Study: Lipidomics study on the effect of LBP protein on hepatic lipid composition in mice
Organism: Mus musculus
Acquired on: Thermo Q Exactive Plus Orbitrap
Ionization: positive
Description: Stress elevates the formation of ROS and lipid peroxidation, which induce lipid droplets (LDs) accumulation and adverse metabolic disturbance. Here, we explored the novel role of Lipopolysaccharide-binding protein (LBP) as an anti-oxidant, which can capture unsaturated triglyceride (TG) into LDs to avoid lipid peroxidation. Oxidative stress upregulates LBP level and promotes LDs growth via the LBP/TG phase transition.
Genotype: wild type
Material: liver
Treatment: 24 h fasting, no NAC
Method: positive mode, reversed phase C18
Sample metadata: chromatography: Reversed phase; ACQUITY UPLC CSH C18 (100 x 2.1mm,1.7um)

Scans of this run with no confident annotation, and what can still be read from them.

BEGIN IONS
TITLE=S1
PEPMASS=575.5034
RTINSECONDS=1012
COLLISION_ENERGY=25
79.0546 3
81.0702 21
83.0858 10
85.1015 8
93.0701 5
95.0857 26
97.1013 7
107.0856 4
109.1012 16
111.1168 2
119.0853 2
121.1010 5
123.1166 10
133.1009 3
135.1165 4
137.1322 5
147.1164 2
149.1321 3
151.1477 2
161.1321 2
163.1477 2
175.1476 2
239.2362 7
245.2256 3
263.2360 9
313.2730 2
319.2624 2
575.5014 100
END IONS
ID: Best ion formula, uncertain: C37H67O4+. This spectrum alone may not be enough to confirm it.
Peaks:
- 575.5014: precursor
- 319.2624: C21H35O2+
- 313.2730: C19H37O3+
- 175.1476: C13H19+
- 163.1477: C12H19+
- 161.1321: C12H17+
- 151.1477: C11H19+
- 149.1321: C11H17+
- 147.1164: C11H15+
- 137.1322: C10H17+
- 135.1165: C10H15+
- 133.1009: C10H13+
- 123.1166: C9H15+
- 121.1010: C9H13+
- 119.0853: C9H11+
- 111.1168: C8H15+
- 109.1012: C8H13+
- 107.0856: C8H11+
- 97.1013: C7H13+
- 95.0857: C7H11+
- 93.0701: C7H9+
- 85.1015: C6H13+
- 83.0858: C6H11+
- 81.0702: C6H9+
- 79.0546: C6H7+

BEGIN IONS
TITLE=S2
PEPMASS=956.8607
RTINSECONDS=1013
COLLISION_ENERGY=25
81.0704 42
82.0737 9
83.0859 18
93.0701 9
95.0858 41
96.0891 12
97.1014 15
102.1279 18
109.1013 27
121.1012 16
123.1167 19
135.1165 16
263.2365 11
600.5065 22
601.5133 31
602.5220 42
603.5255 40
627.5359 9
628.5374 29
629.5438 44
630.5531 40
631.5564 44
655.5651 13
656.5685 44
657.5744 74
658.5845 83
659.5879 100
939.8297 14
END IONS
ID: Best ion formula, uncertain: C61H114NO6+.

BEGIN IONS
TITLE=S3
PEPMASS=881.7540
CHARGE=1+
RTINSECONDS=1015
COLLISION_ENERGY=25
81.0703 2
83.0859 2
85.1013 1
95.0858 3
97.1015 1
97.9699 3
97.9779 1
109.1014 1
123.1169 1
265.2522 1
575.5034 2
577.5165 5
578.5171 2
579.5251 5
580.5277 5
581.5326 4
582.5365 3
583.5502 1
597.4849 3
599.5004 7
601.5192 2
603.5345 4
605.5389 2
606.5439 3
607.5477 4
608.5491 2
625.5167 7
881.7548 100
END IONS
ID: Best ion formula, uncertain: C55H102NaO6+.
Peaks:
- 881.7548: precursor
- 625.5167: C39H70NaO4+
- 608.5491: C40H73NaO2+•
- 599.5004: C37H68NaO4+
- 597.4849: C37H66NaO4+
- 581.5326: C40H69O2+
- 577.5165: C35H70NaO4+
- 265.2522: C18H33O+
- 123.1169: C9H15+
- 109.1014: C8H13+
- 97.1015: C7H13+
- 95.0858: C7H11+
- 85.1013: C6H13+
- 83.0859: C6H11+
- 81.0703: C6H9+

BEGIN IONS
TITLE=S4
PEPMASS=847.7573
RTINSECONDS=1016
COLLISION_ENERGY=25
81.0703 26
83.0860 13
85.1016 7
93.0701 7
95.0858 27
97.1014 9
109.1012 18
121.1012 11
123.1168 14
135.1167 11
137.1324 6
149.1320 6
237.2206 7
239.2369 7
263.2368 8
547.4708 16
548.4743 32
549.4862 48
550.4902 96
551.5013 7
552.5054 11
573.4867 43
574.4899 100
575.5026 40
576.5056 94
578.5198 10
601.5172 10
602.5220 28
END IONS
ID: The ion is C53H100NO6+. The selected precursor is its M+1 isotope peak.

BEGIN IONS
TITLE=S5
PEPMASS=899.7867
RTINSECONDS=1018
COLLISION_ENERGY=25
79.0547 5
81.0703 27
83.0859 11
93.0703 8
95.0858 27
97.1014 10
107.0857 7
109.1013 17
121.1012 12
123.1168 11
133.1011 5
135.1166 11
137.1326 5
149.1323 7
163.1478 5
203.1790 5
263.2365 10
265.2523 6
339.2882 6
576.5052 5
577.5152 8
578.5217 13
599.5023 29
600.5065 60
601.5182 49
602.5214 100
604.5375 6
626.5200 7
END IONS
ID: The ion is C57H104NO6+. Class: Glycerolipids. The selected precursor is its M+1 isotope peak.

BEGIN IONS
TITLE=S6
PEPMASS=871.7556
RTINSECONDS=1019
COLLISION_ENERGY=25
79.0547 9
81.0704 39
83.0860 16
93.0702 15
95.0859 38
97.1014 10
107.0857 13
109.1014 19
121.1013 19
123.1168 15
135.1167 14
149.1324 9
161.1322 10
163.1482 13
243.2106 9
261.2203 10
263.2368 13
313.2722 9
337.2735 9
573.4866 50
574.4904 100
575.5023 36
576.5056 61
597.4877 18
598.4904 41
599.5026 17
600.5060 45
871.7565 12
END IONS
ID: Best ion formula, uncertain: C55H100NO6+. The selected precursor is its M+1 isotope peak.

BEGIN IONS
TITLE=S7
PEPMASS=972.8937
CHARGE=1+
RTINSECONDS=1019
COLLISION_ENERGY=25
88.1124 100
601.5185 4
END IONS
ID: Best ion formula, uncertain: C62H118NO6+.

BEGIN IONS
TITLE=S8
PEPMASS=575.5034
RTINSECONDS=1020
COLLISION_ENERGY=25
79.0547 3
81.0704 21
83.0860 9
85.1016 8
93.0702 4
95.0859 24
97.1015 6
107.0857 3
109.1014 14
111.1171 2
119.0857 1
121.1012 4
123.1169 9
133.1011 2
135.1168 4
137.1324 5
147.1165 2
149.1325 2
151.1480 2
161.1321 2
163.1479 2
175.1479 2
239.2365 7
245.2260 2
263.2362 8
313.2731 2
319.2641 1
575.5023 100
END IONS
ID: Best ion formula, uncertain: C37H67O4+. This spectrum alone may not be enough to confirm it.
Peaks:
- 575.5023: precursor
- 319.2641: C21H35O2+
- 313.2731: C19H37O3+
- 245.2260: C18H29+
- 239.2365: C16H31O+
- 175.1479: C13H19+
- 163.1479: C12H19+
- 161.1321: C12H17+
- 151.1480: C11H19+
- 149.1325: C11H17+
- 147.1165: C11H15+
- 137.1324: C10H17+
- 135.1168: C10H15+
- 133.1011: C10H13+
- 123.1169: C9H15+
- 121.1012: C9H13+
- 119.0857: C9H11+
- 111.1171: C8H15+
- 109.1014: C8H13+
- 107.0857: C8H11+
- 97.1015: C7H13+
- 95.0859: C7H11+
- 93.0702: C7H9+
- 85.1016: C6H13+
- 83.0860: C6H11+
- 81.0704: C6H9+
- 79.0547: C6H7+
